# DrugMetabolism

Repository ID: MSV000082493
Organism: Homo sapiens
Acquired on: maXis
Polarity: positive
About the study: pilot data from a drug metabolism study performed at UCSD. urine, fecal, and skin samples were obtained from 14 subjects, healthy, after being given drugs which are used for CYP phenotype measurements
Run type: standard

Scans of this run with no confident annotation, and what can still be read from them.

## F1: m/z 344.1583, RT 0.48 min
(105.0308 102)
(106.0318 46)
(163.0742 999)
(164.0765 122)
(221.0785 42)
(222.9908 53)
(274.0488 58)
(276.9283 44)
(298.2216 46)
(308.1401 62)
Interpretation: Tentatively Di(propylene glycol) dibenzoate, CC(COCC(C)OC(=O)c1ccccc1)OC(=O)c1ccccc1 or a related isomer (C20H22O5, [M+H]+). What was isolated is the M+1 isotope of that ion.

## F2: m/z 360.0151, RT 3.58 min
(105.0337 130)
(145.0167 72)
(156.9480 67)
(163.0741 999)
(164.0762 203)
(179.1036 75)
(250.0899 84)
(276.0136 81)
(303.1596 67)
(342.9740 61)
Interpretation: Unassigned.

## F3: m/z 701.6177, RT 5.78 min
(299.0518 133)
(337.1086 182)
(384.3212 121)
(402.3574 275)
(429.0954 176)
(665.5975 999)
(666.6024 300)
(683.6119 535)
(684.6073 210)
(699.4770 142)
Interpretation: Best ion formula, uncertain: C44H81N2O4+.
Candidates for C44H80N2O4 [M+H]+, with the chance of each: 21% CCCCCCC(O)CCCCCCCCCCC(=O)NCc1cccc(CNC(=O)CCCCCCCCCCC(O)CCCCCC)c1 | 3% 1-N,3-N-bis(12-hydroxyoctadecyl)benzene-1,3-dicarboxamide, CCCCCCC(O)CCCCCCCCCCCNC(=O)c1cccc(C(=O)NCCCCCCCCCCCC(O)CCCCCC)c1 | 76% other
Peaks: 683.6119 = C44H79N2O3+ (loss of H2O) | 665.5975 = C44H77N2O2+ (loss of 2 H2O) | 402.3574 = C23H48NO4+

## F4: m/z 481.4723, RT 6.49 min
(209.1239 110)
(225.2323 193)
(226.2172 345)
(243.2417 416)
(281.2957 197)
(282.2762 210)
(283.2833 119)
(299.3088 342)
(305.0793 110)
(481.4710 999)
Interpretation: Composition C30H61N2O2+; not identified further. A better scan would help confirm this.

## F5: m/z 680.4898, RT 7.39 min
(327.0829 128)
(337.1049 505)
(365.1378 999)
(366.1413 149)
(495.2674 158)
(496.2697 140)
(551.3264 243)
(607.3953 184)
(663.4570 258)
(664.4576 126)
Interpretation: Neutral losses: NH3 to 663.4570. Formula candidates: C42H66NO6+ (90% of fragment height).
